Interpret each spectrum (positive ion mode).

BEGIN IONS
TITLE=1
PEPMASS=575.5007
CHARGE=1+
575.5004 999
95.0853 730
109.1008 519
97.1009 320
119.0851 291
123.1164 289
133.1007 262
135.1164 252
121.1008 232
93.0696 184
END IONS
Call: Tentative composition C37H67O4+. Estimated probability 0.83. RT 50.3 min.
Annotated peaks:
575.5004: precursor
135.1164: C10H15+
133.1007: C10H13+
123.1164: C9H15+
121.1008: C9H13+
119.0851: C9H11+
109.1008: C8H13+
97.1009: C7H13+
95.0853: C7H11+
93.0696: C7H9+

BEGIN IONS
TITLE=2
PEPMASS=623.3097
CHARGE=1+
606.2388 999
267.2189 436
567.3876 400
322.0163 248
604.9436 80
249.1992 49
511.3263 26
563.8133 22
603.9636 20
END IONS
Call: Tentative composition C38H43N2O6+. Some main peaks are unassigned, so the spectrum may be mixed. RT 48.1 min.

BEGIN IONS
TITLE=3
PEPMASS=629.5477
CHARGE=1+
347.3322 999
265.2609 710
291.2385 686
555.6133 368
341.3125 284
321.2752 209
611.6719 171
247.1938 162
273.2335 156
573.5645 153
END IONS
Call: The ion is C41H73O4+. This scan alone may not settle the call. RT 57.8 min.

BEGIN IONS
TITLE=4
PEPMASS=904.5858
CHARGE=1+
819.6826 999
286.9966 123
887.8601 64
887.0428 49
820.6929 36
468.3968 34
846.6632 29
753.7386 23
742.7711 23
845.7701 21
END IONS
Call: Tentative composition C47H87NO13P+. Another ion of the same compound would help confirm this. Some main peaks are unassigned, so the spectrum may be mixed. RT 50.1 min.

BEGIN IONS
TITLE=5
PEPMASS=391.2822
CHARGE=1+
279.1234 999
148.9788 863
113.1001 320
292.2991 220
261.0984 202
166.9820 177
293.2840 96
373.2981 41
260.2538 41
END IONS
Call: The ion is C24H39O4+. This scan alone may not settle the call. Some main peaks are unassigned, so the spectrum may be mixed. RT 61.5 min.

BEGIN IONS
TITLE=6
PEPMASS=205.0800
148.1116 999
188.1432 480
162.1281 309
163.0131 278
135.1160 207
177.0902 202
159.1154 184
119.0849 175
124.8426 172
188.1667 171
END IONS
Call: Small ions: 119.0849 C9H11+. RT 53.6 min.

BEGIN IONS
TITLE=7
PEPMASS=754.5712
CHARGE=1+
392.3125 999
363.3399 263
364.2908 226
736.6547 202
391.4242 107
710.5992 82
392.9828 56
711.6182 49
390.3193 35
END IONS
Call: The ion is C43H81NO7P+. This scan alone may not settle the call. RT 61.2 min.

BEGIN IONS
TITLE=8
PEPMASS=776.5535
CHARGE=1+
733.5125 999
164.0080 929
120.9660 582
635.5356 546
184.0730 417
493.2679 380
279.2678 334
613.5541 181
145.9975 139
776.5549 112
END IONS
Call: Tentative composition C43H80NNaO7P+. Estimated probability 0.54. RT 60.3 min.
Annotated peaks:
776.5549: precursor
733.5125: C41H75NaO7P+ (C2H5N lost)
635.5356: C41H72NaO3+
493.2679: C25H43NaO6P+
279.2678: C19H35O+
164.0080: C2H8NNaO4P+
145.9975: C2H6NNaO3P+

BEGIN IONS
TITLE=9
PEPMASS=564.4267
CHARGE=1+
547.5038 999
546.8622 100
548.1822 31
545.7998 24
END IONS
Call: The ion is C30H62NO6S+. This scan alone may not settle the call. Some main peaks are unassigned, so the spectrum may be mixed. RT 51.1 min.

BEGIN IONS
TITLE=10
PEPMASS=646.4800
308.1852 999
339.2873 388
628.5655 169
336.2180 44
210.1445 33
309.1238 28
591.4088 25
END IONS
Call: Tentative composition C35H69NO7P+. This scan alone may not settle the call. Estimated probability 0.75. RT 52.3 min.
Annotated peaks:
339.2873: C21H39O3+
308.1852: C17H26NO4+

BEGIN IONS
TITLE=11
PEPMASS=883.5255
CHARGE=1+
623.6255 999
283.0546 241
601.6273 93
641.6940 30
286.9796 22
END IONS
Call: The ion is C45H81NaO13P+. This scan alone may not settle the call. Some main peaks are unassigned, so the spectrum may be mixed. RT 51.0 min.

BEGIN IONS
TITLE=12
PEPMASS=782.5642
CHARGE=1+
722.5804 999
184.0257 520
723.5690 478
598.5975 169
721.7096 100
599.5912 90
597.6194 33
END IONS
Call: Likely the lipid PC 36:4 (C44H80NO8P, [M+H]+). Estimated probability 0.84. RT 53.9 min.
Annotated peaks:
723.5690: C43H80O6P+ (CHNO2 lost)

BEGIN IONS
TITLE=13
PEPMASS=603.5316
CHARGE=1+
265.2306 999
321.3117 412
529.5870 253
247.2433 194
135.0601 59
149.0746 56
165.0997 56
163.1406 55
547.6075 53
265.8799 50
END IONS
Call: The ion is C39H71O4+. This scan alone may not settle the call. Some main peaks are unassigned, so the spectrum may be mixed. RT 57.0 min.

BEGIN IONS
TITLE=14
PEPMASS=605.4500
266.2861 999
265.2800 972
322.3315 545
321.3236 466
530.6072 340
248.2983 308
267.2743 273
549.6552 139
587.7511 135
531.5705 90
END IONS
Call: Tentative composition C32H65N2O6S+. Another ion of the same compound would help confirm this. RT 51.1 min.

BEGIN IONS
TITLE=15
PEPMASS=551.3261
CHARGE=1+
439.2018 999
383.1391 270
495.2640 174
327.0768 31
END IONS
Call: [M+H]+ of C34H47O4P; a weak lead is bis(2,4-ditert-butylphenyl) phenyl phosphate, CC(C)(C)c1ccc(OP(=O)(Oc2ccccc2)Oc2ccc(C(C)(C)C)cc2C(C)(C)C)c(C(C)(C)C)c1 or something close to it. Class: Organic phosphoric acids and derivatives. Estimated probability 0.52. RT 48.8 min.
Annotated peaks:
495.2640: C30H40O4P+ (C4H8 lost)
439.2018: C26H32O4P+
383.1391: C22H24O4P+
Chance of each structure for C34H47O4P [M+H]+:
bis(2,4-ditert-butylphenyl) phenyl phosphate, CC(C)(C)c1ccc(OP(=O)(Oc2ccccc2)Oc2ccc(C(C)(C)C)cc2C(C)(C)C)c(C(C)(C)C)c1: 0.34
not listed: 0.66

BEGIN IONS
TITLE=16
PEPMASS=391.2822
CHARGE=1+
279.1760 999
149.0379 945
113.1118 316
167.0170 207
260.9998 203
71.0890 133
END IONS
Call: Likely siloxane background ion. Estimated probability 0.95. RT 53.9 min.

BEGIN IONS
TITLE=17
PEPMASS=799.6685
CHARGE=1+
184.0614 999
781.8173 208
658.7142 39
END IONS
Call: Tentative composition C46H92N2O6P+. This scan alone may not settle the call. RT 60.0 min.

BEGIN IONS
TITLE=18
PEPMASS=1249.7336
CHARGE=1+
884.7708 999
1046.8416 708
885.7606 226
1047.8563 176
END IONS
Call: [M+Na]+ of C60H110N2O23; a weak lead is CCCCCCCCCCCCCC=CC(O)C(COC1OC(CO)C(OC2OC(CO)C(OC3OC(CO)C(O)C(O)C3NC(C)=O)C(OC3OC(CO)C(O)C(O)C3O)C2O)C(O)C1O)NC(=O)CCCCCCCCCCCCCCC or something close to it. Class: Sphingolipids. This scan alone may not settle the call. Estimated probability 0.52. RT 49.1 min.

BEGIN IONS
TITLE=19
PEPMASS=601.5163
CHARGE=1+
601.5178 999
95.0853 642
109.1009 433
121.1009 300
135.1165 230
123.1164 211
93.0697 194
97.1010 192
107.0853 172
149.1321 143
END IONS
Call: Likely formula C39H70O5 ([M+H-H2O]+, ion C39H69O4+). Estimated probability 0.83. RT 49.4 min.
Annotated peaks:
601.5178: precursor
149.1321: C11H17+
135.1165: C10H15+
123.1164: C9H15+
121.1009: C9H13+
109.1009: C8H13+
107.0853: C8H11+
97.1010: C7H13+
95.0853: C7H11+
93.0697: C7H9+

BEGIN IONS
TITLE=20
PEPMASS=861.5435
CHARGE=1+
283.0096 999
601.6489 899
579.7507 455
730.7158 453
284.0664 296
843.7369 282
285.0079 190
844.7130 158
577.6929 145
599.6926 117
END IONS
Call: Tentative composition C45H82O13P+. Another ion of the same compound would help confirm this. Some main peaks are unassigned, so the spectrum may be mixed. RT 50.8 min.

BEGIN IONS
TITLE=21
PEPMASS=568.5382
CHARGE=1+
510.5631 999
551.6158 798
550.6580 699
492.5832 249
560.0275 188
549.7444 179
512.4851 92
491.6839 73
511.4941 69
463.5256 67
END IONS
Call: Likely inorganic or metal-containing ion. Estimated probability 0.65. RT 53.6 min.

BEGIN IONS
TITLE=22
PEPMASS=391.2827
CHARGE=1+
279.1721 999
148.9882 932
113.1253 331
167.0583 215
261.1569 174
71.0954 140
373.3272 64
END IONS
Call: Tentative composition C24H39O4+. This scan alone may not settle the call. Some main peaks are unassigned, so the spectrum may be mixed. RT 48.6 min.

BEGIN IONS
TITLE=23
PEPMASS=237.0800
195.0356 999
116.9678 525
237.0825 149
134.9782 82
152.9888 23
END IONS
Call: Likely calcium adduct ion: CaC8H21O3S+. Estimated probability 0.93. RT 49.8 min.

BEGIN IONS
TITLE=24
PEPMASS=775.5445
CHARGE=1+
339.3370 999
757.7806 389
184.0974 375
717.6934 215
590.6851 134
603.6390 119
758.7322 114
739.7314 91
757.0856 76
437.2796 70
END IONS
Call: Tentative composition C42H80O10P+. This scan alone may not settle the call. Some main peaks are unassigned, so the spectrum may be mixed. RT 49.8 min.

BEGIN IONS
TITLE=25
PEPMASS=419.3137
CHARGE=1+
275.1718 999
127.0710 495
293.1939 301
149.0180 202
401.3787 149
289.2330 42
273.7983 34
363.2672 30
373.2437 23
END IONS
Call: The ion is C26H43O4+. This scan alone may not settle the call. Some main peaks are unassigned, so the spectrum may be mixed. RT 48.8 min.

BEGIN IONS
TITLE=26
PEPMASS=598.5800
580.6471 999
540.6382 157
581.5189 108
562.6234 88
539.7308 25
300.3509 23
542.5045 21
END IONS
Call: Likely inorganic or metal-containing ion. Estimated probability 0.65. RT 57.0 min.

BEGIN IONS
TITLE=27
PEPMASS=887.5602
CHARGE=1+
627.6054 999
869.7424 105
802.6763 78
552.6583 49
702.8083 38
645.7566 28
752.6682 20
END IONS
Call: A weak lead: PI 38:4, C47H83O13P, [M+H]+. This scan alone may not settle the call. Estimated probability 0.69. RT 50.2 min.
Annotated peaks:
627.6054: C43H79O2+

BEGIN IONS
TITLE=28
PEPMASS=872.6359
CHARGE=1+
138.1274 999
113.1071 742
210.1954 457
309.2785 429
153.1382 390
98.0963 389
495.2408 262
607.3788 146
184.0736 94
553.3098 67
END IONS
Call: Small ions: 153.1382 C9H17N2+, 138.1274 C9H16N+, 113.1071 C6H13N2+, 98.0963 C6H12N+. RT 59.9 min.

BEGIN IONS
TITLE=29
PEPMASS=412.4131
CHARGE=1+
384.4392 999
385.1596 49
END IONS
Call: Tentative composition C26H54NO2+. Some main peaks are unassigned, so the spectrum may be mixed. RT 61.6 min.

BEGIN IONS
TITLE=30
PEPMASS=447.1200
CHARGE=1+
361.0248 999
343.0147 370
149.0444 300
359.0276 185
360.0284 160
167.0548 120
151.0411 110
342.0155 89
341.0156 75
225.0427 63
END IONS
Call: Unknown. RT 51.6 min.

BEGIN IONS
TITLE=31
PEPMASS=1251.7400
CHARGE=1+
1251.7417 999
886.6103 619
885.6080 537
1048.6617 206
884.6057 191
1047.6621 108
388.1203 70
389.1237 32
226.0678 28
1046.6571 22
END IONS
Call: Likely formula C60H110N2O23 ([M+Na]+, ion C60H110N2NaO23+). The selected precursor is its M+2 isotope peak. Estimated probability 0.74. RT 49.3 min.

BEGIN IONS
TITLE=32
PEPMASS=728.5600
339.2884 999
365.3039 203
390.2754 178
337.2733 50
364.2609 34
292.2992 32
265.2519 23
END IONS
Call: Tentative composition C41H79NO7P+. Class: Glycerophospholipids. Estimated probability 0.64. RT 61.7 min.
Annotated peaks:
390.2754: C20H41NO4P+
365.3039: C23H41O3+
339.2884: C21H39O3+
337.2733: C21H37O3+

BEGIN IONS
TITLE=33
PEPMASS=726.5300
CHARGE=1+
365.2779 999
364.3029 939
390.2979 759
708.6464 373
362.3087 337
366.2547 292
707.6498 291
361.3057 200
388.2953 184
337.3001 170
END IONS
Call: Tentative composition C41H75NO7P+. The selected precursor is its M+2 isotope peak. RT 56.7 min.

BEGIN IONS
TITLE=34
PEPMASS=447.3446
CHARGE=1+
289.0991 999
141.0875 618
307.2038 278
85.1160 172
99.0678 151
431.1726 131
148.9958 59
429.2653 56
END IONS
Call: Tentative composition C28H47O4+. Some main peaks are unassigned, so the spectrum may be mixed. RT 54.8 min.

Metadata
Organism: Homo sapiens
Mass spectrometer: LTQ Orbitrap Velos
Sample metadata: time: 48 h; extract: MPLEx chloroform/methanol, organic phase; method: lipidomics, positive mode, LTQ Orbitrap Velos, HSS T3 column; treatment: mock infection; material: primary human airway epithelial cells
Dataset: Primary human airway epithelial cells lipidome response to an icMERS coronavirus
